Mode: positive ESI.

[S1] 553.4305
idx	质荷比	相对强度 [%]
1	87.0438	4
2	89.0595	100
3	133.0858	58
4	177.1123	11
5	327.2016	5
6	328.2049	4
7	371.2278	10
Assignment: Likely formula C29H60O9 ([M+H]+, ion C29H61O9+). Retention 11.1 min.
Assigned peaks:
  87.0438 = C4H7O2+
  89.0595 = C4H9O2+
  177.1123 = C8H17O4+
  327.2016 = C14H31O8+
  371.2278 = C16H35O9+
Ranked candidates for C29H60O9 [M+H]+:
  CCCCCCCCCCCC(C)OCCOCCOCCOCCOCCOCCOCCOCCO (0.14)
  CCCCCCCCCCCCCOCCOCCOCCOCCOCCOCCOCCOCCO (0.11)
  none of these (0.75)

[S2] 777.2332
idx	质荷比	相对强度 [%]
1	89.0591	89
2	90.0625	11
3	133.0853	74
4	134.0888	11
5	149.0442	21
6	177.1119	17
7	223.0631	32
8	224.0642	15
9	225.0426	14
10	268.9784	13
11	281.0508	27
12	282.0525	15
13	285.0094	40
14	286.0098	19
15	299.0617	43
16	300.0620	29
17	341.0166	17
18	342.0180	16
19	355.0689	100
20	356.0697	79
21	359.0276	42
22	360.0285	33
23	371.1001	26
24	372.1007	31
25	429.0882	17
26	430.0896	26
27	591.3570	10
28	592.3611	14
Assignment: Small ions: 149.0442 C5H9O5+, 89.0591 C4H9O2+. Often a marker: 89.0591 (polyethylene glycol unit); isomers are possible. Retention 11.2 min.

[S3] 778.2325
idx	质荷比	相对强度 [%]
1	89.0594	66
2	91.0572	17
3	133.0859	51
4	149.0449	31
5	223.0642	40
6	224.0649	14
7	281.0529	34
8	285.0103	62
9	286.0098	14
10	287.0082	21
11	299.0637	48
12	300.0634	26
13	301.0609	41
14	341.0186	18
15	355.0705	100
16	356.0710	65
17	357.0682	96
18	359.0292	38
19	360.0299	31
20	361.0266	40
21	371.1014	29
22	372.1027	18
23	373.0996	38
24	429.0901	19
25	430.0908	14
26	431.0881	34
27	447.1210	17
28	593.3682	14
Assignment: Small ions: 89.0594 C4H9O2+. Often a marker: 89.0594 (polyethylene glycol unit); isomers are possible. Retention 11.2 min.

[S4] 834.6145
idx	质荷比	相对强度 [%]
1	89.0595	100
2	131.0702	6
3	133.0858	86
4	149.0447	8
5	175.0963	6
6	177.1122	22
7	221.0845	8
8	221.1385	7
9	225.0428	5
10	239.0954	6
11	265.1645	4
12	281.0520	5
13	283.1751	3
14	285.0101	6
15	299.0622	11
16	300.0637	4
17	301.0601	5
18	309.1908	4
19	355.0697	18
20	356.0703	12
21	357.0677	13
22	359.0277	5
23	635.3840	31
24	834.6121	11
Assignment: Likely formula C41H84O15 ([M+NH4]+, ion C41H88NO15+). Class: Organooxygen compounds. This scan alone may not settle the call. Retention 11.2 min.
Assigned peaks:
  89.0595 = C4H9O2+
  131.0702 = C6H11O3+
  149.0447 = C5H9O5+
  175.0963 = C8H15O4+
  177.1122 = C8H17O4+
  221.1385 = C10H21O5+
  635.3840 = C28H59O15+
  834.6121 = C41H88NO15+ precursor
Ranked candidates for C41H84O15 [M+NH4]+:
  CCCCCCCCCCCCCOCCOCCOCCOCCOCCOCCOCCOCCOCCOCCOCCOCCOCCOCCO (0.35)
  CC(C)CCCCCCCCCCOCCOCCOCCOCCOCCOCCOCCOCCOCCOCCOCCOCCOCCOCCO (0.03)
  none of these (0.62)

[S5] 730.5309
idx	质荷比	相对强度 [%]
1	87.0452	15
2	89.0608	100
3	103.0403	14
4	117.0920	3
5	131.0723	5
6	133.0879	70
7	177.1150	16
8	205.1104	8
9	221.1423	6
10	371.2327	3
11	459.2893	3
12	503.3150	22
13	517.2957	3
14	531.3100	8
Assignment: Ion formula probably C36H76NO13+. Retention 11.2 min.

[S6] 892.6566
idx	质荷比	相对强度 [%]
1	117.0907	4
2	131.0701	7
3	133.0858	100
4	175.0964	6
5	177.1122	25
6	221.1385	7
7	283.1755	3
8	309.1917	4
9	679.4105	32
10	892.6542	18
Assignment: Ion formula probably C44H94NO16+. Retention 11.3 min.
Assigned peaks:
  131.0701 = C6H11O3+
  175.0964 = C8H15O4+
  177.1122 = C8H17O4+
  221.1385 = C10H21O5+
  679.4105 = C30H63O16+
  892.6542 = C44H94NO16+ precursor
Ranked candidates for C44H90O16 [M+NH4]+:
  CCCCCCCCCCCCCCOCCOCCOCCOCCOCCOCCOCCOCCOCCOCCOCCOCCOCCOCCOCCO (0.26)
  none of these (0.74)

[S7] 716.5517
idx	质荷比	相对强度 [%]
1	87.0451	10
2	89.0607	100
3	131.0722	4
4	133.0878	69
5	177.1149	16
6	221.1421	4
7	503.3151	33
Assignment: Ion formula probably C36H78NO12+. This scan alone may not settle the call. Retention 11.3 min.

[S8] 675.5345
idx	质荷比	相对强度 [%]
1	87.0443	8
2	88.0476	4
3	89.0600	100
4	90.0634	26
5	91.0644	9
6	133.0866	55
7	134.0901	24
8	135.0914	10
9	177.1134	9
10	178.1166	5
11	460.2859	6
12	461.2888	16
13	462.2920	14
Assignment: Small ions: 89.0600 C4H9O2+, 87.0443 C4H7O2+. Often a marker: 89.0600 (polyethylene glycol unit); isomers are possible. Retention 11.3 min.

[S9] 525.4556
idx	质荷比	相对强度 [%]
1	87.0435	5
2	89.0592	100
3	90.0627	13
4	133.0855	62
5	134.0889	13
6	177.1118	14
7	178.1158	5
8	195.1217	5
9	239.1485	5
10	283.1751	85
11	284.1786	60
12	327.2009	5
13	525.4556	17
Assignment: Likely formula C28H58O7 ([M+NH4]+, ion C28H62NO7+). What was isolated is the M+1 isotope of that ion. Retention 11.4 min.

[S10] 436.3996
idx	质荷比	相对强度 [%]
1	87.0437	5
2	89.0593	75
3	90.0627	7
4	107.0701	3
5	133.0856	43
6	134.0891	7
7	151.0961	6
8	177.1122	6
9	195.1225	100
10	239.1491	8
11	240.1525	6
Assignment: [M+NH4]+ of C24H50O5; a weak lead is 2-[2-[2-(2-hexadecoxyethoxy)ethoxy]ethoxy]ethanol, CCCCCCCCCCCCCCCCOCCOCCOCCOCCO or something close to it. Class: Organooxygen compounds. Retention 11.4 min.
Assigned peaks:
  87.0437 = C4H7O2+
  151.0961 = C6H15O4+
  195.1225 = C8H19O5+
Ranked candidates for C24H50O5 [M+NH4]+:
  2-[2-[2-(2-hexadecoxyethoxy)ethoxy]ethoxy]ethanol, CCCCCCCCCCCCCCCCOCCOCCOCCOCCO (0.51)
  none of these (0.49)

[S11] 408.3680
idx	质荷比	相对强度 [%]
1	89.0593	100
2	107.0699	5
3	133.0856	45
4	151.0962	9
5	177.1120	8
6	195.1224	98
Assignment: [M+NH4]+ of C22H46O5; a weak lead is 2-[2-[2-(2-tetradecoxyethoxy)ethoxy]ethoxy]ethanol, CCCCCCCCCCCCCCOCCOCCOCCOCCO or something close to it. Class: Organooxygen compounds. Retention 11.4 min.
Assigned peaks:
  107.0699 = C4H11O3+
  151.0962 = C6H15O4+
  195.1224 = C8H19O5+
Ranked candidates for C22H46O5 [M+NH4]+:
  2-[2-[2-(2-tetradecoxyethoxy)ethoxy]ethoxy]ethanol, CCCCCCCCCCCCCCOCCOCCOCCOCCO (0.65)
  none of these (0.35)

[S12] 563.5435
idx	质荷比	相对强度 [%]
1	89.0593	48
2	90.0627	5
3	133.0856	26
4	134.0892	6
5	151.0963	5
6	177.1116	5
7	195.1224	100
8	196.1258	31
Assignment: Small ions: 89.0593 C4H9O2+. Often a marker: 89.0593 (polyethylene glycol unit); isomers are possible. Retention 11.4 min.

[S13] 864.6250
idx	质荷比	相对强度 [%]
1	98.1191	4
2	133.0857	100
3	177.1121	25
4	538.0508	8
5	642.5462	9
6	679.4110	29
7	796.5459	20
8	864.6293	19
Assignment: Likely formula C42H86O16 ([M+NH4]+, ion C42H90NO16+). Retention 11.4 min.
Assigned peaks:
  177.1121 = C8H17O4+
  679.4110 = C30H63O16+
  864.6293 = C42H90NO16+ precursor
Ranked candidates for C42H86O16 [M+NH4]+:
  CCCCCCCCCCCCOCCOCCOCCOCCOCCOCCOCCOCCOCCOCCOCCOCCOCCOCCOCCO (0.50)
  none of these (0.50)

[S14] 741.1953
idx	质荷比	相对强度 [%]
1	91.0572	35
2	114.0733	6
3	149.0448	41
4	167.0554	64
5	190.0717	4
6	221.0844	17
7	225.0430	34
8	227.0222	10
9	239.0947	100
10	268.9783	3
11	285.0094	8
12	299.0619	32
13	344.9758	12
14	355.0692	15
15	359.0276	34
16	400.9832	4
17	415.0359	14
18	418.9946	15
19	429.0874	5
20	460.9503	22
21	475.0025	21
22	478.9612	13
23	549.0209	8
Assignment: Reads as siloxane background ion. Retention 11.5 min.

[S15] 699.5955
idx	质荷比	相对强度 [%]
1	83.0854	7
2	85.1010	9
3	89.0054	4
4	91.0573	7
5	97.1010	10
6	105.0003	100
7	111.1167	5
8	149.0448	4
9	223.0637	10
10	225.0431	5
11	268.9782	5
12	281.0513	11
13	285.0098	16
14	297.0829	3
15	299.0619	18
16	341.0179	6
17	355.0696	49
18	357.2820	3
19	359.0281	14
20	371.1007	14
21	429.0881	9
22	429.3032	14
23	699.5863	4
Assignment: Small ions: 97.1010 C7H13+, 85.1010 C6H13+, 83.0854 C6H11+. Retention 11.5 min.

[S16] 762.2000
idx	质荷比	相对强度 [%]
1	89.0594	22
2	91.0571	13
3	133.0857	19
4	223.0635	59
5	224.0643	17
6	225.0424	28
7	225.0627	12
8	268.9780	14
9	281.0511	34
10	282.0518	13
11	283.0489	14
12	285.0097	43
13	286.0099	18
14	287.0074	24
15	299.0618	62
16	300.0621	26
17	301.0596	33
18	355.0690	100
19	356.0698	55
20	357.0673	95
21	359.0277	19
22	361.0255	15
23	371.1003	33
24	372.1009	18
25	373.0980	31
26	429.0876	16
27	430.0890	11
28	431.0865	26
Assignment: Small ions: 89.0594 C4H9O2+. Often a marker: 89.0594 (polyethylene glycol unit); isomers are possible. Retention 11.5 min.

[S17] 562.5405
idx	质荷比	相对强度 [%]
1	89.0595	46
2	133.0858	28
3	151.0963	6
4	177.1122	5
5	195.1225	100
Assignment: Small ions: 151.0963 C6H15O4+, 89.0595 C4H9O2+. Often a marker: 89.0595 (polyethylene glycol unit); isomers are possible. Retention 11.5 min.

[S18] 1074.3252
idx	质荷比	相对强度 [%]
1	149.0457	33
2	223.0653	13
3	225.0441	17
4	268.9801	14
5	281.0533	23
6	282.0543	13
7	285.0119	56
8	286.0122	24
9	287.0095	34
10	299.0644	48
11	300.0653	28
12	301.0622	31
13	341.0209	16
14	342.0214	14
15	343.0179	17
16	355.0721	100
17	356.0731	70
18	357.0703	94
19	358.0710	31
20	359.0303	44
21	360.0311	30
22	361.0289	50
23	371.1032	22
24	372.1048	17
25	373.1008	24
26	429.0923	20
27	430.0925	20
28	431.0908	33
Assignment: Small ions: 149.0457 C6H5N4O+. Retention 11.5 min.

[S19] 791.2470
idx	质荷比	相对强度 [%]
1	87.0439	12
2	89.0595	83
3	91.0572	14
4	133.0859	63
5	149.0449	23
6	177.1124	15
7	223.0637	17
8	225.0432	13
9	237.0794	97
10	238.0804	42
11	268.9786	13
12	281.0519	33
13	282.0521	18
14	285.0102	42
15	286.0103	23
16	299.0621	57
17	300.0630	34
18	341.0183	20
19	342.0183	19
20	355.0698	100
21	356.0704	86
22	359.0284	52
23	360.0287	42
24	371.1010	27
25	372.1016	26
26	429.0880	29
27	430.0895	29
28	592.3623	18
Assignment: Small ions: 89.0595 C4H9O2+, 87.0439 C4H7O2+. Often a marker: 89.0595 (polyethylene glycol unit); isomers are possible. Retention 11.5 min.

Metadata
Acquired on: Orbitrap ID-X
Run type: standard
Method: Orbitrap ID-X LC-MS/MS
Title: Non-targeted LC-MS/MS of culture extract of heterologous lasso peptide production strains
